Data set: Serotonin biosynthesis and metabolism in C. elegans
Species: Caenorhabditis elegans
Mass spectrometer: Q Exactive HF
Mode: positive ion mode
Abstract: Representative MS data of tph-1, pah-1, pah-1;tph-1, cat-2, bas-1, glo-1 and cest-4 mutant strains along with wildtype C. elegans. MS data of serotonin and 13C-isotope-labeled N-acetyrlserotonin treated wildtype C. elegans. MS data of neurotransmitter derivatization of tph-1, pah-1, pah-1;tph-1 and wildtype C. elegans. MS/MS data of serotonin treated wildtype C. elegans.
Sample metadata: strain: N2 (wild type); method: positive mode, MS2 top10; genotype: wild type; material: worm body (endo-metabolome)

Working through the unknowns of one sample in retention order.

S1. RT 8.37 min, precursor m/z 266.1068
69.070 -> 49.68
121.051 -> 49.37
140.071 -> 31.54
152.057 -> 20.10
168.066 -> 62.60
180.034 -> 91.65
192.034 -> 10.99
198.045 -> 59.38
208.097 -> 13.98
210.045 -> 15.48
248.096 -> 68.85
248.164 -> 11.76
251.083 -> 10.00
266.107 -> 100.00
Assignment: Likely formula C11H15N5OS ([M+H]+, ion C11H16N5OS+). Confidence 0.89.
Possible structures for C11H15N5OS [M+H]+ (probability): CC(C)=CCNc1nc(S(C)=O)nc2nc[nH]c12 (in silico) (21%) | something else (79%)
Peak assignments: m/z 69.070 C5H9+ (C6H7N5OS lost) | m/z 121.051 C5H5N4+ (C6H11NOS lost) | m/z 152.057 C5H6N5O+ (C6H10S lost) | m/z 180.034 C6H6N5S+ (C5H10O lost) | m/z 192.034 C7H6N5S+ (C4H10O lost) | m/z 198.045 C6H8N5OS+ (C5H8 lost) | m/z 210.045 C7H8N5OS+ (C4H8 lost) | m/z 248.096 C11H14N5S+ (H2O lost) | m/z 251.083 C10H13N5OS+• | m/z 266.107 C11H16N5OS+ precursor

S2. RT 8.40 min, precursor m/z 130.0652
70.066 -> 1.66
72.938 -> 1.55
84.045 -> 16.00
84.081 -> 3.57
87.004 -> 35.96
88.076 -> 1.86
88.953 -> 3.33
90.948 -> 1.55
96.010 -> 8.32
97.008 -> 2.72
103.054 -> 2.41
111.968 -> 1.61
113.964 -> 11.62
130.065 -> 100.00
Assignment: Ion formula probably C9H8N+. This spectrum alone may not be enough to confirm it.

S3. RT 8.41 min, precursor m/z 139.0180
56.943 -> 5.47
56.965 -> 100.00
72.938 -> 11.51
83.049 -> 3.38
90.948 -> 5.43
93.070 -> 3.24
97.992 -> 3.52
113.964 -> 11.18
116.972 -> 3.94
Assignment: Reads as inorganic or metal-containing ion. Confidence 0.80.

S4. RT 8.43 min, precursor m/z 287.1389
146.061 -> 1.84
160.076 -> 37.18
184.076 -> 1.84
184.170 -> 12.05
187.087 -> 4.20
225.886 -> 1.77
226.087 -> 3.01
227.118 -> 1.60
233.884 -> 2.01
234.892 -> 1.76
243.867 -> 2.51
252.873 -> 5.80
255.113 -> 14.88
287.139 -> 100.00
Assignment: Likely formula C16H18N2O3 ([M+H]+, ion C16H19N2O3+). Confidence 0.79.
Peak assignments: m/z 146.061 C9H8NO+ (C7H11NO2 lost) | m/z 160.076 C10H10NO+ (C6H9NO2 lost) | m/z 184.076 C12H10NO+ (C4H9NO2 lost) | m/z 187.087 C11H11N2O+ (C5H8O2 lost) | m/z 226.087 C14H12NO2+ (C2H7NO lost) | m/z 227.118 C14H15N2O+ (C2H4O2 lost) | m/z 255.113 C15H15N2O2+ (CH4O lost) | m/z 287.139 C16H19N2O3+ precursor

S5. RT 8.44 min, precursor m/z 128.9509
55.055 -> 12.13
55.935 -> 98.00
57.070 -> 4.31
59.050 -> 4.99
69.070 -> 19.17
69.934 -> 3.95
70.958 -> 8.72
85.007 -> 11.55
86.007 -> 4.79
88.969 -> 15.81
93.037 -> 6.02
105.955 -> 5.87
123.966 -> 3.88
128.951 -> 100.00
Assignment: Reads as inorganic or metal-containing ion. Confidence 0.80.

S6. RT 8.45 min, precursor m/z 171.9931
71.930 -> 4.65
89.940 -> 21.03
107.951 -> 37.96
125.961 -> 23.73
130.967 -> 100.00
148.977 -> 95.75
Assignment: Reads as inorganic or metal-containing ion. Confidence 0.80.

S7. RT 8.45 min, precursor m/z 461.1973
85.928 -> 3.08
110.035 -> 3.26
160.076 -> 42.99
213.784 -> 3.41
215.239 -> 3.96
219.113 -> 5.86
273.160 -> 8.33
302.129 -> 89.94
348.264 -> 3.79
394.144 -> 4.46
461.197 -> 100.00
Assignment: Formula candidates: C29H25N4O2+ (score 0.29, explains 77%).

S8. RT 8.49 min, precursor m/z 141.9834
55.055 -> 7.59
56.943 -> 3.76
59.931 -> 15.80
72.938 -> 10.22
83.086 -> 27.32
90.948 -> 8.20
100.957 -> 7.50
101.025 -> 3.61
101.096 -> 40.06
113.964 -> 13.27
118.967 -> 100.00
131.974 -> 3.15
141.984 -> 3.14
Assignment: Reads as inorganic or metal-containing ion. Confidence 0.80.

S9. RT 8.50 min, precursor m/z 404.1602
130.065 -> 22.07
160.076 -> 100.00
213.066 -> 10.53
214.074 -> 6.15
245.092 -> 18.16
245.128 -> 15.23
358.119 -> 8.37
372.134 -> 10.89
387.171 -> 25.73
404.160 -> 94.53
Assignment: Precursor loses CH4O to 372.134. Formula candidates: C23H22N3O4+ (score 0.75, explains 66%). The first would be C23H21N3O4 as [M+H]+. If C23H22N3O4+: fragments: 372.134 C22H18N3O3+, 358.119 C21H16N3O3+, 245.128 C14H17N2O2+, 245.092 C13H13N2O3+, 213.066 C12H9N2O2+, 160.076 C10H10NO+, 130.065 C9H8N+.

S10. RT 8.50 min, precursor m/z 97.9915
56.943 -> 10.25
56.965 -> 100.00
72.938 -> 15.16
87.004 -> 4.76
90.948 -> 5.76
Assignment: Reads as inorganic or metal-containing ion. Confidence 0.80.

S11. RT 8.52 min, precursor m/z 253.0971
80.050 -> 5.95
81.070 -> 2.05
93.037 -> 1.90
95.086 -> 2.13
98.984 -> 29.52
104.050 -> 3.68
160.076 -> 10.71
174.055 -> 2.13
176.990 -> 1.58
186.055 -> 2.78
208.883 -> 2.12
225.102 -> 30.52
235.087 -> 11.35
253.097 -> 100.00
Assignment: Ion formula probably C15H13N2O2+. Confidence 0.88.
Peak assignments: m/z 80.050 C5H6N+ (C10H7NO2 lost) | m/z 104.050 C7H6N+ (C8H7NO2 lost) | m/z 160.076 C10H10NO+ (C5H3NO lost) | m/z 174.055 C10H8NO2+ (C5H5N lost) | m/z 186.055 C11H8NO2+ (C4H5N lost) | m/z 225.102 C14H13N2O+ (CO lost) | m/z 235.087 C15H11N2O+ (H2O lost) | m/z 253.097 C15H13N2O2+ precursor

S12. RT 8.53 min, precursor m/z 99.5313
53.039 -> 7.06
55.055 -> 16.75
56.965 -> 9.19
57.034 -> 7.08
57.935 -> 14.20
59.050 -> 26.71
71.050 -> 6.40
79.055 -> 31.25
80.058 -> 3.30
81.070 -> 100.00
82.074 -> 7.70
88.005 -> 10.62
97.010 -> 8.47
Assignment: No confident match or formula.

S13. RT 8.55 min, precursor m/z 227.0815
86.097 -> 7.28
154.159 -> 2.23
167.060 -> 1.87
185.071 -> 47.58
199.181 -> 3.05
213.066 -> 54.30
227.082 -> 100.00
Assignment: Tentatively methyl 9H-pyrido[3,4-b]indole-3-carboxylate, COC(=O)c1cc2c(cn1)[nH]c1ccccc12 (C13H10N2O2, [M+H]+). Confidence 0.62.
Possible structures for C13H10N2O2 [M+H]+ (probability): methyl 9H-pyrido[3,4-b]indole-3-carboxylate, COC(=O)c1cc2c(cn1)[nH]c1ccccc12 (62%) | COC(=O)c1nccc2c1[nH]c1ccccc12 (12%) | something else (26%)
Peak assignments: m/z 185.071 C11H9N2O+ (C2H2O lost) | m/z 213.066 C12H9N2O2+ (CH2 lost) | m/z 227.082 C13H11N2O2+ precursor

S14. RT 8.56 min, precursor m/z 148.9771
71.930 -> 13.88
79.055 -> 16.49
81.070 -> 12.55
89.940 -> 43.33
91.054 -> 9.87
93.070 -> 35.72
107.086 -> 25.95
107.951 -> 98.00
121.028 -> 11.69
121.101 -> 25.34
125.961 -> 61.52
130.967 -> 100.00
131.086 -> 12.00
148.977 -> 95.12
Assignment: Reads as iron adduct ion (FeC2H7NO3+). Confidence 0.97.

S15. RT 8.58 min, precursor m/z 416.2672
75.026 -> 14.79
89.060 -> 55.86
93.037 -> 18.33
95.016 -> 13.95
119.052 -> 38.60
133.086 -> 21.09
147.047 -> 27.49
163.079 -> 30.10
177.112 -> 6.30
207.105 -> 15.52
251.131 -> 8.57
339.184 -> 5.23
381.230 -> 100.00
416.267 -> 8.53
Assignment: Precursor loses H2O + NH3 to 381.230. By mass alone: 133.086 C6H13O3+, 89.060 C4H9O2+.

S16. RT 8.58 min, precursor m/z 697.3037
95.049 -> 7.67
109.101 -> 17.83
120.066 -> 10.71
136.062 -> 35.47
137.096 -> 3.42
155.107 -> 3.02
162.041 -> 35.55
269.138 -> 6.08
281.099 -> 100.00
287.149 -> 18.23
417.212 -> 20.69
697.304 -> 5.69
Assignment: By mass alone: 162.041 C6H4N5O+, 136.062 C5H6N5+, 120.066 C4H10NO3+, 109.101 C8H13+, 95.049 C6H7O+.

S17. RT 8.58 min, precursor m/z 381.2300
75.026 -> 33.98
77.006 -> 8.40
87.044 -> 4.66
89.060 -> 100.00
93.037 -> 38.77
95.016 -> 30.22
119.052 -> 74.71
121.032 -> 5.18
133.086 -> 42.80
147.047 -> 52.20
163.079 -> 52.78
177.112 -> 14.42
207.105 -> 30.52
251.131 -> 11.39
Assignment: Formula candidates: C18H37O6S+ (score 0.86, explains 100%). The first would be C18H36O6S as [M+H]+. If C18H37O6S+: fragment formulas: 251.131 C11H23O4S+, 207.105 C9H19O3S+, 177.112 C8H17O4+, 163.079 C7H15O2S+, 147.047 C6H11O2S+, 133.086 C6H13O3+, 121.032 C4H9O2S+, 119.052 C5H11OS+, 95.016 C2H7O2S+, 93.037 C3H9OS+, 89.060 C4H9O2+, 87.044 C4H7O2+, 77.006 C2H5OS+, 75.026 C3H7S+.

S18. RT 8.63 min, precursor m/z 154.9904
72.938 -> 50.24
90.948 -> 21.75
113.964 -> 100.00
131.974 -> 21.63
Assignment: Reads as inorganic or metal-containing ion. Confidence 0.80.

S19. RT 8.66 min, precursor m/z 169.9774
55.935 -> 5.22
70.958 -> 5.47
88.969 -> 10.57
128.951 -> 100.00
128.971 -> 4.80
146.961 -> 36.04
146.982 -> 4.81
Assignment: Reads as inorganic or metal-containing ion. Confidence 0.80.

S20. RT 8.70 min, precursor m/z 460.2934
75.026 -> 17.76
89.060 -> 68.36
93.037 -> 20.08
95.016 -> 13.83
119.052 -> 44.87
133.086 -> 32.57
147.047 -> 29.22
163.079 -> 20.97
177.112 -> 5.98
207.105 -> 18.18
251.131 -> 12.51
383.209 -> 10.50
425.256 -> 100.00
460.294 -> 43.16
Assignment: Precursor loses H2O + NH3 to 425.256. By mass alone: 133.086 C6H13O3+, 89.060 C4H9O2+.

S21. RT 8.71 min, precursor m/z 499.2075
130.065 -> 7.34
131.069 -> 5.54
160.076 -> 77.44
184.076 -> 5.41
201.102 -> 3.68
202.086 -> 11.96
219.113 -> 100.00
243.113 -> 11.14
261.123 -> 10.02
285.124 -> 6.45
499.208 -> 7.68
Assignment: By mass alone: 130.065 C9H8N+. Formula candidates: C26H31N2O8+ (score 0.50, explains 83%).

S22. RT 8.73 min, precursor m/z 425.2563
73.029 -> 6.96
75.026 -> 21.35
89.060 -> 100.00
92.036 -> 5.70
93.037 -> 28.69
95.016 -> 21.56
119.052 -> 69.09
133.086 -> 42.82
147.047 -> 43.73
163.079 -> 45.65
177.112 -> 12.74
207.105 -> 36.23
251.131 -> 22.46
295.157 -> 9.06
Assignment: Formula candidates: C20H41O7S+ (score 0.83, explains 95%). The first would be C20H40O7S as [M+H]+. If C20H41O7S+: fragments: 295.157 C13H27O5S+, 251.131 C11H23O4S+, 207.105 C9H19O3S+, 177.112 C8H17O4+, 163.079 C7H15O2S+, 147.047 C6H11O2S+, 133.086 C6H13O3+, 119.052 C5H11OS+, 95.016 C2H7O2S+, 93.037 C3H9OS+, 89.060 C4H9O2+, 75.026 C3H7S+, 73.029 C3H5O2+.

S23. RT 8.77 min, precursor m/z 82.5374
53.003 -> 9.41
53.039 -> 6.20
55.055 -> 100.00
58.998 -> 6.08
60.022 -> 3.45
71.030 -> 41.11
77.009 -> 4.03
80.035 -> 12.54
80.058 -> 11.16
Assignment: No annotation.

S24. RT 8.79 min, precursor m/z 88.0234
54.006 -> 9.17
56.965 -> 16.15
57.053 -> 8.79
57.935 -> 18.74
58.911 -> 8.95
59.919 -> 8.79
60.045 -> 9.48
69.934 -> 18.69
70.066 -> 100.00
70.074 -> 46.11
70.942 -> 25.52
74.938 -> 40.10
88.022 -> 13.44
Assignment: Unassigned.

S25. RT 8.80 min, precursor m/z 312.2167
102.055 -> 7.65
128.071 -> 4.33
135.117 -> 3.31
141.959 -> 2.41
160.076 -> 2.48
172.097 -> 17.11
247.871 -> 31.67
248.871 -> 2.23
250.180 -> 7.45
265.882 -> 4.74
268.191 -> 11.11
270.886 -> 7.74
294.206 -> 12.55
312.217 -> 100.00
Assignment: Ion formula probably C17H30NO4+. Confidence 0.76.
Peak assignments: m/z 102.055 C4H8NO2+ | m/z 128.071 C6H10NO2+ (C11H20O2 lost) | m/z 135.117 C10H15+ (C7H15NO4 lost) | m/z 160.076 C10H10NO+ (C7H20O3 lost) | m/z 172.097 C8H14NO3+ (C9H16O lost) | m/z 250.180 C15H24NO2+ (C2H6O2 lost) | m/z 268.191 C15H26NO3+ (C2H4O lost) | m/z 294.206 C17H28NO3+ (H2O lost) | m/z 312.217 C17H30NO4+ precursor

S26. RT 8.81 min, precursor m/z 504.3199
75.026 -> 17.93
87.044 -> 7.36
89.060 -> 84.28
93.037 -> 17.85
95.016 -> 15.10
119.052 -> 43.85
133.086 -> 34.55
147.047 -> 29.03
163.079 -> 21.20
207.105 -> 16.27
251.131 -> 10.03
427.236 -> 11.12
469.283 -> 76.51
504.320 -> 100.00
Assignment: Precursor loses H2O + NH3 to 469.283. By mass alone: 133.086 C6H13O3+, 89.060 C4H9O2+, 87.044 C4H7O2+.

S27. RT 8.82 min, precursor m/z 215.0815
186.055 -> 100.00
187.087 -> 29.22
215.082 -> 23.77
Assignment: Likely formula C12H10N2O2 ([M+H]+, ion C12H11N2O2+). Confidence 0.88.
Peak assignments: m/z 186.055 C11H8NO2+ (CH3N lost) | m/z 187.087 C11H11N2O+ (CO lost) | m/z 215.082 C12H11N2O2+ precursor

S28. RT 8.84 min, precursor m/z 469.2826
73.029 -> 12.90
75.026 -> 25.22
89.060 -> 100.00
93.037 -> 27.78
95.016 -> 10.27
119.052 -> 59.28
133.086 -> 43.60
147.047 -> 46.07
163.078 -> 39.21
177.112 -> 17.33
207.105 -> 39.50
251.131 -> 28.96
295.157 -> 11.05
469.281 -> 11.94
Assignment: By mass alone: 133.086 C6H13O3+, 89.060 C4H9O2+, 73.029 C3H5O2+. Formula candidates: C22H45O8S+ (score 0.13, explains 97%).

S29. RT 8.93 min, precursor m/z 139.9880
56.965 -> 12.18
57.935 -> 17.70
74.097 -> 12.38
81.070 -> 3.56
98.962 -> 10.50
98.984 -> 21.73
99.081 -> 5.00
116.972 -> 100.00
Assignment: Reads as inorganic or metal-containing ion. Confidence 0.80.
